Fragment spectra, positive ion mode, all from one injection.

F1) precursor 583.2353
strong (>30%): 583.235 [C26H40NaO13+ (precursor)] 523.212 [C24H36NaO11+] 463.194 201.126
medium (5-30%): 581.358 524.229 464.189 [C20H32O12+•] 455.504 404.185 404.097 403.170 [C20H28NaO7+] 398.176 394.223 373.066 343.149 [C18H24NaO5+] 337.104 308.957 276.122 267.156 [C13H24NaO4+] 261.147 [C16H21O3+] 222.111 219.134 [C12H20NaO2+] 217.108 209.112 202.132 183.114 143.084 132.088
ID: The ion is C26H40NaO13+. This scan alone may not settle the call. Estimated probability 0.92. Retention time: 317 s.

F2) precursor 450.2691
strong (>30%): 245.137 [C12H21O5+] 227.127 [C12H19O4+] 189.112 [C9H17O4+] 125.096 [C8H13O+]
medium (5-30%): 415.234 397.221 [C21H33O7+] 263.081 246.139 228.128 171.099 153.091 [C9H13O2+] 135.080 [C9H11O+] 107.085 [C8H11+] 97.102 83.085 [C6H11+]
weak (<5%): 447.238 281.039 249.112 245.187 172.102 160.990 155.077 149.059 147.081 143.107 136.083 126.098 95.085
ID: Ion formula probably C21H40NO9+. Retention time: 309 s.

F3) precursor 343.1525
strong (>30%): 105.033 [C7H5O+]
medium (5-30%): 215.022 179.004 163.075 [C10H11O2+] 137.097
weak (<5%): 331.239 323.053 287.154 273.064 263.150 262.109 240.235 229.069 221.080 219.134 211.057 190.059 171.127 152.988 140.080 139.111 [C9H15O+] 133.102 133.064 [C9H9O+] 131.086 117.068 106.036 104.976 97.067
ID: [M+H]+ of C20H22O5; a weak lead is Di(propylene glycol) dibenzoate, CC(COCC(C)OC(=O)c1ccccc1)OC(=O)c1ccccc1 or something close to it. Estimated probability 0.69. Retention time: 326 s.
Candidates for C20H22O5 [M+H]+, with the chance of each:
Di(propylene glycol) dibenzoate, CC(COCC(C)OC(=O)c1ccccc1)OC(=O)c1ccccc1 43%
2-(2-benzoyloxypropoxy)propyl benzoate, CC(COC(=O)c1ccccc1)OCC(C)OC(=O)c1ccccc1 10%
3-(2-benzoyloxypropoxy)propyl benzoate, CC(COCCCOC(=O)c1ccccc1)OC(=O)c1ccccc1 9%
not listed 38%

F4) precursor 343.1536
strong (>30%): 105.032 [C7H5O+]
medium (5-30%): 261.096 259.094 249.100 245.154 [C16H21O2+] 243.108 241.092 231.057 229.074 226.093 215.025 211.998 207.079 205.089 204.100 197.016 193.062 181.051 178.063 177.094 164.058 163.074 [C10H11O2+] 161.058 153.016 142.051 123.078 122.038 106.036
ID: Ion C20H23O5+, likely [M+H]+ of C20H22O5; structure open. Estimated probability 0.87. Retention time: 262 s.
Candidates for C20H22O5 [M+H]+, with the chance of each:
Di(propylene glycol) dibenzoate, CC(COCC(C)OC(=O)c1ccccc1)OC(=O)c1ccccc1 21%
3-(3-benzoyloxypropoxy)propyl benzoate, O=C(OCCCOCCCOC(=O)c1ccccc1)c1ccccc1 18%
2-(2-benzoyloxypropoxy)propyl benzoate, CC(COC(=O)c1ccccc1)OCC(C)OC(=O)c1ccccc1 8%
not listed 53%

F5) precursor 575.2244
strong (>30%): 365.133 337.103 [C18H18NaO5+] 261.109 [C13H18NaO4+]
medium (5-30%): 366.143 338.105 262.113
weak (<5%): 455.220 399.069 367.145 335.178 263.117 259.090 233.081
ID: Ion C31H36NaO9+, likely [M+Na]+ of C31H36O9; structure open. Estimated probability 0.78. Retention time: 314 s.

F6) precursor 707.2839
strong (>30%): 365.135 [C20H22NaO5+]
medium (5-30%): 366.138 337.108 219.140
weak (<5%): 678.082 557.681 555.267 504.994 497.220 393.193 370.974 367.219 367.124 358.139 353.220 311.140 289.104 265.111 239.144 233.074 221.115 180.115 167.105 159.077 151.079 131.087 105.076 81.066
ID: [2M+Na]+ of C20H22O5; a weak lead is Di(propylene glycol) dibenzoate, CC(COCC(C)OC(=O)c1ccccc1)OC(=O)c1ccccc1 or something close to it. This ion alone may not settle the call. Estimated probability 0.50. Retention time: 261 s.

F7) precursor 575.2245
strong (>30%): 365.135 337.102 [C18H18NaO5+]
medium (5-30%): 366.140 338.105 261.112 [C15H17O4+] 233.078 [C11H14NaO4+]
weak (<5%): 573.292 534.947 500.007 427.339 367.149 353.186 327.081 295.037 269.081 265.016 264.142 263.127 262.114 243.103 205.118 177.086 169.098 153.129 128.049 110.072 109.097 84.088
ID: Ion C31H36NaO9+, likely [M+Na]+ of C31H36O9; structure open. Estimated probability 0.76. Retention time: 279 s.

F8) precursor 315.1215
strong (>30%): 149.060 [C9H9O2+] 105.033 [C7H5O+]
medium (5-30%): 150.063 106.038
weak (<5%): 311.135 279.213 256.115 241.993 237.128 217.140 216.060 211.152 203.014 195.027 191.025 189.038 181.089 161.101 149.121 145.068 129.066 121.027 111.043 107.088 107.039 95.049 [C6H7O+] 93.069 77.034
ID: [M+H]+ of C18H18O5; probably Diethylene glycol dibenzoate, O=C(OCCOCCOC(=O)c1ccccc1)c1ccccc1 or a near isomer. Likely class: Benzene and substituted derivatives. Estimated probability 0.83. Retention time: 322 s.
Candidates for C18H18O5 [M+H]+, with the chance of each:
Diethylene glycol dibenzoate, O=C(OCCOCCOC(=O)c1ccccc1)c1ccccc1 47%
not listed 53%

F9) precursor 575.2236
strong (>30%): 337.104 [C18H18NaO5+]
medium (5-30%): 365.133 [C20H22NaO5+] 338.108 261.109 [C13H18NaO4+]
weak (<5%): 262.111
ID: Ion formula probably C31H36NaO9+. Estimated probability 0.60. Retention time: 283 s.

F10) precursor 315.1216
strong (>30%): 149.059 [C9H9O2+] 105.033 [C7H5O+]
medium (5-30%): 215.027 150.064 106.037
weak (<5%): 232.117 211.069 199.083 193.090 193.032
ID: [M+H]+ of C18H18O5; probably Diethylene glycol dibenzoate, O=C(OCCOCCOC(=O)c1ccccc1)c1ccccc1 or a near isomer. Likely class: Benzene and substituted derivatives. Estimated probability 0.82. Retention time: 258 s.
Candidates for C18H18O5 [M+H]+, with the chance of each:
Diethylene glycol dibenzoate, O=C(OCCOCCOC(=O)c1ccccc1)c1ccccc1 47%
not listed 53%

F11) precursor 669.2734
strong (>30%): 669.272 [C30H46NaO15+ (precursor)] 609.245 353.098 337.103
medium (5-30%): 667.352 610.256 [C28H43NaO13+•] 590.305 556.577 551.265 550.236 549.228 [C26H38NaO11+] 489.211 445.188 [C17H33O13+] 429.185 [C22H30NaO7+] 414.115 365.141 [C13H26NaO10+] 354.098 338.111 333.210 258.078 249.123 [C16H18NaO+] 228.141 227.141 [C16H19O+] 209.132 [C16H17+] 208.079 181.081 97.100 95.051
ID: Ion formula probably C30H46NaO15+. This scan alone may not settle the call. Estimated probability 0.57. Retention time: 330 s.

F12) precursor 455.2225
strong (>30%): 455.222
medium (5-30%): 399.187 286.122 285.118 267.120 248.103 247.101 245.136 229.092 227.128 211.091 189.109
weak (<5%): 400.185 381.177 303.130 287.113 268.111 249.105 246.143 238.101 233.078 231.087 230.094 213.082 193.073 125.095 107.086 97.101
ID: The ion is C21H36NaO9+. This ion alone may not settle the call. Retention time: 308 s.

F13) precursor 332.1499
strong (>30%): 149.059 [C9H9O2+] 105.033 [C7H5O+ benzoyl]
medium (5-30%): 150.063 121.030
weak (<5%): 183.119 166.059 165.056 135.118 117.057 111.045 109.067 106.037
ID: [M+NH4]+ of C18H18O5, probably Diethylene glycol dibenzoate, O=C(OCCOCCOC(=O)c1ccccc1)c1ccccc1. Likely class: Benzene and substituted derivatives. This scan alone may not settle the call. Estimated probability 0.89. Retention time: 335 s.
Candidates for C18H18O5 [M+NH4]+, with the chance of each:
Diethylene glycol dibenzoate, O=C(OCCOCCOC(=O)c1ccccc1)c1ccccc1 89%
not listed 11%

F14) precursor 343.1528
strong (>30%): 105.033 [C7H5O+]
medium (5-30%): 331.035 322.942 304.065 300.035 277.189 273.041 248.940 243.176 241.057 235.091 217.091 215.024 211.132 [C12H19O3+] 198.111 181.064 [C13H9O+] 177.049 169.008 163.076 162.873 157.091 155.087 149.136 124.108 107.048 [C7H7O+] 106.036 89.060 81.069 [C6H9+]
ID: [M+H]+ of C20H22O5; a weak lead is Di(propylene glycol) dibenzoate, CC(COCC(C)OC(=O)c1ccccc1)OC(=O)c1ccccc1 or something close to it. Estimated probability 0.58. Retention time: 305 s.
Candidates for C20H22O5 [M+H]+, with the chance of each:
Di(propylene glycol) dibenzoate, CC(COCC(C)OC(=O)c1ccccc1)OC(=O)c1ccccc1 43%
2-(2-benzoyloxypropoxy)propyl benzoate, CC(COC(=O)c1ccccc1)OCC(C)OC(=O)c1ccccc1 7%
not listed 50%

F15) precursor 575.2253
strong (>30%): 365.134 [C20H22NaO5+] 337.104 [C18H18NaO5+] 261.110 [C13H18NaO4+]
medium (5-30%): 366.138 338.108 335.180 [C26H23+] 262.110 259.090
weak (<5%): 471.194 455.215 367.142 365.196 339.107 337.159 260.096 245.141 243.094
ID: Ion C31H36NaO9+, likely [M+Na]+ of C31H36O9; structure open. Estimated probability 0.77. Retention time: 309 s.

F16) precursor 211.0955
strong (>30%): 105.033 [C7H5O+]
medium (5-30%): 209.070 208.962 201.060 199.045 193.054 179.003 177.097 166.075 155.035 152.021 149.059 [C9H9O2+] 145.040 135.043 134.013 131.059 124.992 118.899 110.975 105.090 105.004 103.055 88.948 83.050 79.065 77.037
ID: Ion C11H15O4+, likely [M+H]+ of C11H14O4; structure open. Estimated probability 0.84. Retention time: 261 s.
Candidates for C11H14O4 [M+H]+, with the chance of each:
2-(2-Hydroxyethoxy)ethyl benzoate, O=C(OCCOCCO)c1ccccc1 38%
2,2-dimethoxyethyl benzoate, COC(COC(=O)c1ccccc1)OC 3%
not listed 59%

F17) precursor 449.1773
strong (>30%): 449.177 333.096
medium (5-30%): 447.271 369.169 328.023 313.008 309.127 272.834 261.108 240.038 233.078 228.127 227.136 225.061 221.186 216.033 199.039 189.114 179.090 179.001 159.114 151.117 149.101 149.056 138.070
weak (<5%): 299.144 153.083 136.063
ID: Ion formula probably C21H30NaO9+. This scan alone may not settle the call. Retention time: 319 s.

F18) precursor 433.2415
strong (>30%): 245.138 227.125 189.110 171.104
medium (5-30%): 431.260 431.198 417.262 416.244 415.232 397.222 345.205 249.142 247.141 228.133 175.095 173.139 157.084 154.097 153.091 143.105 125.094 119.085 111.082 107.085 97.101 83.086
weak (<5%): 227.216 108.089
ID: Ion formula probably C21H37O9+. This scan alone may not settle the call. Retention time: 310 s.

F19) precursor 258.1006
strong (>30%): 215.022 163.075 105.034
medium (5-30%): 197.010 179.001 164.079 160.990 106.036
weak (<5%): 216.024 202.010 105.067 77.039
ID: Reads as calcium adduct ion (CaC10H20NO4+). Estimated probability 0.52. Retention time: 290 s.

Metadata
Organism or sample type: Homo sapiens
Instrument: maXis
Study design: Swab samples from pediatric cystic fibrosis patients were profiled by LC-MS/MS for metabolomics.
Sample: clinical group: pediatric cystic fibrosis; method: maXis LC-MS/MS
Project: Pediatric CF samples
